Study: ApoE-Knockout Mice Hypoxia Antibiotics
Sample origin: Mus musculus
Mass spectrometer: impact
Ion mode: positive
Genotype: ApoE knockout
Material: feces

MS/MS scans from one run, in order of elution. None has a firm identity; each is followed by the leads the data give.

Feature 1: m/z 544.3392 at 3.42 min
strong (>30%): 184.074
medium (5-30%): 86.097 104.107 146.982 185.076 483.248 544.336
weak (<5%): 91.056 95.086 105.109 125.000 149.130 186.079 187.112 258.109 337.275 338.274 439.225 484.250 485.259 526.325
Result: Probably LPC 20:4, C28H50NO7P, as [M+H]+. Estimated probability 0.73.
Fragment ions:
- 544.336 = C28H51NO7P+ (precursor)
- 184.074 = C5H15NO4P+
- 125.000 = C2H6O4P+
- 104.107 = C5H14NO+
- 86.097 = C5H12N+

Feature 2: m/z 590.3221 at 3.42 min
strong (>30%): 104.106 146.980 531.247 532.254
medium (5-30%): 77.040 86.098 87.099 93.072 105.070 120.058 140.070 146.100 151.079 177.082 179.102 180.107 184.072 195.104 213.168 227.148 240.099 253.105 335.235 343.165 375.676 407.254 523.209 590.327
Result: Ion formula probably C30H50NNaO7P+. Estimated probability 0.59.
Fragment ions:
- 590.327 = C30H50NNaO7P+ (precursor)
- 532.254 = C27H42NaO7P+•
- 531.247 = C27H41NaO7P+ (loss of C3H9N)
- 195.104 = C14H13N+•
- 184.072 = C9H12O4+•
- 105.070 = C8H9+
- 104.106 = C5H14NO+

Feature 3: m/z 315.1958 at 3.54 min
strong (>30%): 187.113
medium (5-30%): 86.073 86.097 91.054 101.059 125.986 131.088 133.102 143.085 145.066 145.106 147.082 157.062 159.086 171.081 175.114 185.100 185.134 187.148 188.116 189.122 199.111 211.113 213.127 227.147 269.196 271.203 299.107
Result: Ion formula C20H27O3+; adduct and structure open.

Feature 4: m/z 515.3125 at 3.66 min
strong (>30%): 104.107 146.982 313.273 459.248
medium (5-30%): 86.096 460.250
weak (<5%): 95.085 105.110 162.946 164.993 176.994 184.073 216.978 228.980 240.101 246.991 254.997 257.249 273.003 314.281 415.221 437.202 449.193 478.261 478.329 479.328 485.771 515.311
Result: By mass alone: 104.107 C5H14NO+, 86.096 C5H12N+. Commonly read as 104.107 (choline), though other structures fit. No formula scored well. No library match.

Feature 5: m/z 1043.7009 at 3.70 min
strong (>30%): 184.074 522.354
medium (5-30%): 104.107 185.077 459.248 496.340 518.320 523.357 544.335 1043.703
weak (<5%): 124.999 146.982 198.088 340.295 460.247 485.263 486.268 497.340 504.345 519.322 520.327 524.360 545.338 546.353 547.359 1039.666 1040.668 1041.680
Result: Probably LPC 18:1, C26H52NO7P, as [2M+H]+. Another ion of the same compound would help confirm this. Estimated probability 0.85.
Fragment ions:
- 1043.703 = C52H105N2O14P2+ (precursor)
- 496.340 = C24H51NO7P+
- 184.074 = C5H15NO4P+
- 104.107 = C5H14NO+

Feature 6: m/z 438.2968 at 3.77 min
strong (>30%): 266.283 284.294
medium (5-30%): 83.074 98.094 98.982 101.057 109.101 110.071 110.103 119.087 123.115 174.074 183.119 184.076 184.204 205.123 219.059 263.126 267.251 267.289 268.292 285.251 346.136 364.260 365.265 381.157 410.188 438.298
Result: Probably LPE O-16:1, C21H44NO6P, as [M+H]+. Estimated probability 0.76.
Fragment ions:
- 438.298 = C21H45NO6P+ (precursor)
- 364.260 = C18H39NO4P+ (loss of C3H6O2)
- 284.294 = C18H38NO+
- 266.283 = C18H36N+
- 205.123 = C13H17O2+
- 109.101 = C8H13+

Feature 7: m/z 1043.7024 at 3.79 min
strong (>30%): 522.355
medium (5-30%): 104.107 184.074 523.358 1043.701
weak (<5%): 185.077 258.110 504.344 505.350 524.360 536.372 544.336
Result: Ion formula C52H105N2O14P2+; adduct and structure open. Some main peaks are unassigned, so the spectrum may be mixed.

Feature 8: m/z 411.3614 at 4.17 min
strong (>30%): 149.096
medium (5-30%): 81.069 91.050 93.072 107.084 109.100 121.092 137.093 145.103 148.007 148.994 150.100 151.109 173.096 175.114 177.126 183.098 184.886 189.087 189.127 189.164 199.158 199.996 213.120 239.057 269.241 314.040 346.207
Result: Ion formula probably C29H47O+. Estimated probability 0.79.
Chance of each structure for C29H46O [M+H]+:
- CCCCC1CCC(C2CCC3CC(c4ccc(OCCC)cc4)CCC3C2)CC1: 0.04
- CCCCCC1CCC(C2CCC3CC(c4ccc(OCC)cc4)CCC3C2)CC1: 0.04
- CCCCCCC1CCC(C2CC=C(CCc3ccc(OCCC)cc3)CC2)CC1: 0.04
- something else: 0.88
Fragment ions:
- 189.164 = C14H21+
- 189.127 = C13H17O+
- 173.096 = C12H13O+
- 149.096 = C10H13O+
- 109.100 = C8H13+
- 81.069 = C6H9+

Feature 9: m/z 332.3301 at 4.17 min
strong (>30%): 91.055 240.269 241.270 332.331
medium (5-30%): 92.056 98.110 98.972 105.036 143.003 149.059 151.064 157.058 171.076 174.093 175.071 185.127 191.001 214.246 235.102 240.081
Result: Tentatively Benzyl-dimethyl-tetradecylammonium, CCCCCCCCCCCCCC[N+](C)(C)Cc1ccccc1 or a related isomer (C23H42N, [M]+). Likely class: Benzene and substituted derivatives. A better scan would help confirm this. Estimated probability 0.54.
Chance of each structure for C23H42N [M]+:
- Benzyl-dimethyl-tetradecylammonium, CCCCCCCCCCCCCC[N+](C)(C)Cc1ccccc1: 0.54
- benzyl-dodecyl-methyl-propylazanium, CCCCCCCCCCCC[N+](C)(CCC)Cc1ccccc1: 0.06
- something else: 0.40
Fragment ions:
- 332.331 = C23H42N+ (precursor)
- 240.269 = C16H34N+ (loss of C7H8)
- 91.055 = C7H7+

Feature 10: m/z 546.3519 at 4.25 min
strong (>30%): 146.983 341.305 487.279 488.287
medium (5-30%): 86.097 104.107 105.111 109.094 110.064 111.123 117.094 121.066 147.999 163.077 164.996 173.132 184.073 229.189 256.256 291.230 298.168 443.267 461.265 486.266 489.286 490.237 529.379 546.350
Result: Likely formula C26H54NO7P ([M+Na]+, ion C26H54NNaO7P+). Likely class: Glycerophospholipids. Estimated probability 0.91.
Fragment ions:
- 546.350 = C26H54NNaO7P+ (precursor)
- 487.279 = C23H45NaO7P+ (loss of C3H9N)
- 461.265 = C21H43NaO7P+ (loss of C5H11N)
- 341.305 = C21H41O3+
- 291.230 = C17H32NaO2+
- 173.132 = C13H17+
- 146.983 = C2H5NaO4P+
- 104.107 = C5H14NO+
- 86.097 = C5H12N+

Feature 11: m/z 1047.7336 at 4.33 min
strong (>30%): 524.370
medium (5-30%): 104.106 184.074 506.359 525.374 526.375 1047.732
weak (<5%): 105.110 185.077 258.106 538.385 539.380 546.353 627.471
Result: Ion formula C52H109N2O14P2+; adduct and structure open. Some main peaks are unassigned, so the spectrum may be mixed.

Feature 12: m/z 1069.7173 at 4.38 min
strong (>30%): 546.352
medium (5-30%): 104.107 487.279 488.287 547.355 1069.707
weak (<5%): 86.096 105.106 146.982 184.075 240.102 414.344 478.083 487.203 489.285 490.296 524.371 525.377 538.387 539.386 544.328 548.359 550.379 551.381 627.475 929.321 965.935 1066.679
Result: Ion formula C52H108N2NaO14P2+; adduct and structure open. Some main peaks are unassigned, so the spectrum may be mixed.

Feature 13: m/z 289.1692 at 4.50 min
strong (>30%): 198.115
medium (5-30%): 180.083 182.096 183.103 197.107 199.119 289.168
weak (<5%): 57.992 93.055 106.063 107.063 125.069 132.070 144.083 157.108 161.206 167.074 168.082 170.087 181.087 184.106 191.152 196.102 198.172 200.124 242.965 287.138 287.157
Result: Candidate ion formulas, none certain: C20H21N2+ (48% of fragment height). The first would be C20H20N2 as [M+H]+. Assuming C20H21N2+: main product ions: 197.107 C13H13N2+, 182.096 C13H12N+. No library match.

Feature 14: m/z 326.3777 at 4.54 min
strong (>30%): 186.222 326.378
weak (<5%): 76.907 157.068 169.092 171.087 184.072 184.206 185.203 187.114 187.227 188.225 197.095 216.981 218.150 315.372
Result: Likely Didecyl-dimethylammonium, CCCCCCCCCC[N+](C)(C)CCCCCCCCCC or a close isomer (C22H48N, [M]+). Likely class: Organonitrogen compounds. A better scan would help confirm this. Estimated probability 0.76.
Chance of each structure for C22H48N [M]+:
- Didecyl-dimethylammonium, CCCCCCCCCC[N+](C)(C)CCCCCCCCCC: 0.27
- something else: 0.73
Fragment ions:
- 326.378 = C22H48N+ (precursor)
- 186.222 = C12H28N+
- 184.206 = C12H26N+

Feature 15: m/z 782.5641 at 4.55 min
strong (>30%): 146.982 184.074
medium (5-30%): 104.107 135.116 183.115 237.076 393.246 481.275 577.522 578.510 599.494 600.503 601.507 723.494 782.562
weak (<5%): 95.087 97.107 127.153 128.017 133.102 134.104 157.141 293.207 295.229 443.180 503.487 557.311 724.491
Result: Ion formula probably C42H82NNaO8P+. Likely class: Glycerophospholipids. Estimated probability 0.88.
Fragment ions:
- 782.562 = C42H82NNaO8P+ (precursor)
- 724.491 = C38H72NNaO8P+ (loss of C4H10)
- 723.494 = C39H73NaO8P+ (loss of C3H9N)
- 578.510 = C34H69NNaO4+
- 443.180 = C19H33NaO8P+
- 237.076 = C12H13O5+
- 146.982 = C2H5NaO4P+
- 104.107 = C5H14NO+

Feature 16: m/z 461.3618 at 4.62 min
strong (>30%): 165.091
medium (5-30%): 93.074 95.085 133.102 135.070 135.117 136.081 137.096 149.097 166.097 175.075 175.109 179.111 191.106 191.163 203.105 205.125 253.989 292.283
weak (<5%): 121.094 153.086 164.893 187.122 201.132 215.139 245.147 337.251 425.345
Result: Likely formula C29H48O4 ([M+H]+, ion C29H49O4+). Likely class: Prenol lipids. Estimated probability 0.81.
Chance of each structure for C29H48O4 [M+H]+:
- 13'-carboxy-alpha-tocopherol, Cc1c(C)c2c(c(C)c1O)CCC(C)(CCCC(C)CCCC(C)CCCC(C)C(=O)O)O2: 0.40
- something else: 0.60
Fragment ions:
- 191.163 = C10H23O3+
- 175.075 = C11H11O2+
- 165.091 = C10H13O2+
- 149.097 = C10H13O+
- 137.096 = C9H13O+
- 135.117 = C10H15+
- 133.102 = C10H13+
- 95.085 = C7H11+

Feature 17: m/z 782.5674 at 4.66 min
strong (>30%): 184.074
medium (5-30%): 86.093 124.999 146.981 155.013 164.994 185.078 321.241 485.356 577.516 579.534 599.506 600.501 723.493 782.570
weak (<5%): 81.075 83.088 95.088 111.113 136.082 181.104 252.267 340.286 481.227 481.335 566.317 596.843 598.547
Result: Likely formula C44H80NO8P ([M+H]+, ion C44H81NO8P+). Estimated probability 0.76.
Fragment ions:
- 782.570 = C44H81NO8P+ (precursor)
- 723.493 = C41H72O8P+ (loss of C3H9N)
- 600.501 = C38H66NO4+
- 579.534 = C37H71O4+
- 252.267 = C17H34N+
- 184.074 = C5H15NO4P+
- 164.994 = C4H6O5P+
- 124.999 = C2H6O4P+

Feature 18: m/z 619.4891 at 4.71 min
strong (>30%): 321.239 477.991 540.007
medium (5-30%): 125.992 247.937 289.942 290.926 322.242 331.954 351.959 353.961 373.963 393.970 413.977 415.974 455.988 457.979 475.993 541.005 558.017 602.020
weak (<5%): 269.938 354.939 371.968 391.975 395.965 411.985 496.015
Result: Ion formula C36H68NaO6+; adduct and structure open. Some main peaks are unassigned, so the spectrum may be mixed.

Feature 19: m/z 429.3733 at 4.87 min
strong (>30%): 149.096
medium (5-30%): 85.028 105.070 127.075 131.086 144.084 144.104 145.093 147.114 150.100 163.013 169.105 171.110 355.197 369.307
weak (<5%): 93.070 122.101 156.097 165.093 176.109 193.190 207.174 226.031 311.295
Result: Ion formula probably C29H49O2+. A better scan would help confirm this. Estimated probability 0.74.
Fragment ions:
- 207.174 = C14H23O+
- 149.096 = C10H13O+
- 131.086 = C10H11+
- 127.075 = C7H11O2+
- 105.070 = C8H9+
- 93.070 = C7H9+
- 85.028 = C4H5O2+
